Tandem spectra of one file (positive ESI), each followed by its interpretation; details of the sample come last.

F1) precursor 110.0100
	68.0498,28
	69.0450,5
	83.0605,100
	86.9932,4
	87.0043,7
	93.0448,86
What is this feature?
Unknown. RT 0.2 min.

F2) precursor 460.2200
	64.9081,5
	70.0655,6 (C4H8N+)
	81.0700,9 (C6H9+)
	102.0916,5 (C5H12NO+)
	123.1170,43 (C9H15+)
	145.0499,17 (C6H9O4+)
	202.1072,100 (C9H16NO4+)
	203.0541,9 (C8H11O6+)
	260.1126,76 (C11H18NO6+)
	445.0931,6
	460.2169,46 (C21H34NO10+ precursor)
Which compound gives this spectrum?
Ion formula probably C21H34NO10+. RT 2.3 min.
Possible structures for C21H33NO10 [M+H]+ (probability): CC1(C)CC(OC(=O)CCC(=O)O)CC(C)(C)N1CCOC(=O)CCC(=O)OCC(=O)O (in silico), p=0.11 | something else, p=0.89

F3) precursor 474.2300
	72.9441,4
	81.0701,7 (C6H9+)
	84.0809,5 (C5H10N+)
	89.0596,4
	99.0441,16 (C5H7O2+)
	101.0234,6 (C4H5O3+)
	102.0911,5 (C5H12NO+)
	115.0392,5 (C5H7O3+)
	123.1167,34 (C9H15+)
	169.9450,4
	203.0554,23 (C8H11O6+)
	247.9995,4
	260.1129,100 (C11H18NO6+)
	474.2314,28 (C22H36NO10+ precursor)
Identity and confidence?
Ion formula probably C22H36NO10+. RT 2.8 min.

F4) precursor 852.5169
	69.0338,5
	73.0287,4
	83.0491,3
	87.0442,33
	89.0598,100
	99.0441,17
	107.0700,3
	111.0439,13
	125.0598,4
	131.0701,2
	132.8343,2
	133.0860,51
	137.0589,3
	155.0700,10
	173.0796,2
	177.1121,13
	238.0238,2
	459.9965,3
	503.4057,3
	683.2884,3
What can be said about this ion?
Small ions: 133.0860 C6H13O3+, 111.0439 C6H7O2+, 99.0441 C5H7O2+, 89.0598 C4H9O2+, 87.0442 C4H7O2+. RT 3.3 min.

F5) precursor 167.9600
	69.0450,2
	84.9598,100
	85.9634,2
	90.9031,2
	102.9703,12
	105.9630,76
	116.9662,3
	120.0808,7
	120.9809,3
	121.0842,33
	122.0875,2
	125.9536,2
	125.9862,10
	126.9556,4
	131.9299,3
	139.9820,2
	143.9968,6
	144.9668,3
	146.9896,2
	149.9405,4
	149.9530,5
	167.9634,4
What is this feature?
Reads as inorganic or metal-containing ion. RT 0.6 min.

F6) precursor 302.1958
	52.0695,5
	60.0814,7 (C3H10N+)
	81.0701,45 (C6H9+)
	84.9599,52
	85.0286,7 (C4H5O2+)
	99.0805,57 (C6H11O+)
	102.0914,53 (C5H12NO+)
	102.9709,6
	123.1163,9 (C9H15+ (loss of C6H13NO5))
	130.0501,9 (C5H8NO3+ (loss of C10H20O2))
	159.0657,9 (C7H11O4+ (loss of C8H17NO))
	237.9095,10
	238.8721,6
	243.1237,8 (C12H19O5+ (loss of C3H9N))
	256.8822,10
	274.9046,6
	278.2243,6
	302.1964,100 (C15H28NO5+ precursor)
What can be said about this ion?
C15H28NO5+; most likely C15H27NO5 as [M+H]+. No structure assigned. This scan alone may not settle the call. RT 2.5 min.
Possible structures for C15H27NO5 [M+H]+ (probability): CC1CCCC(CC(=O)OC(CC(=O)[O-])C[N+](C)(C)C)O1 (in silico), p=0.10 | something else, p=0.90

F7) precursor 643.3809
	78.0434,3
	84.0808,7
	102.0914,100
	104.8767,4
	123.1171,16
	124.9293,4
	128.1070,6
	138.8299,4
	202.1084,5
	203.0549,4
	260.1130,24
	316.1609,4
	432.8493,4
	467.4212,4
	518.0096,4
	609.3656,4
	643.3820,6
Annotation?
Small ions: 128.1070 C7H14NO+, 123.1171 C9H15+, 102.0914 C5H12NO+, 84.0808 C5H10N+. Candidate ion formulas, none certain: C32H55N2O11+ (score 0.13, explains 65%). RT 2.4 min.

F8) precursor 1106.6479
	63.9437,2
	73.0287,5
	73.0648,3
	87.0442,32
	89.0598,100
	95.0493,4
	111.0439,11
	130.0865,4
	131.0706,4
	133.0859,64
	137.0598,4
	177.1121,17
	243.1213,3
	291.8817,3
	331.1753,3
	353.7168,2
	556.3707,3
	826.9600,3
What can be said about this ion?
Small ions: 133.0859 C6H13O3+, 111.0439 C6H7O2+, 89.0598 C4H9O2+, 87.0442 C4H7O2+. RT 3.4 min.

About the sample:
Organism: Mus musculus
MS platform: Q Exactive
Study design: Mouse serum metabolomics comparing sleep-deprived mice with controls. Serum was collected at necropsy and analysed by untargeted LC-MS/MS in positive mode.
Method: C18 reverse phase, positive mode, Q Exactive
Extract: methanol-water (4:1)
Strain: C57BL/6N
Treatment: sleep deprivation
Material: serum
Dataset: ONR Primary - plasma
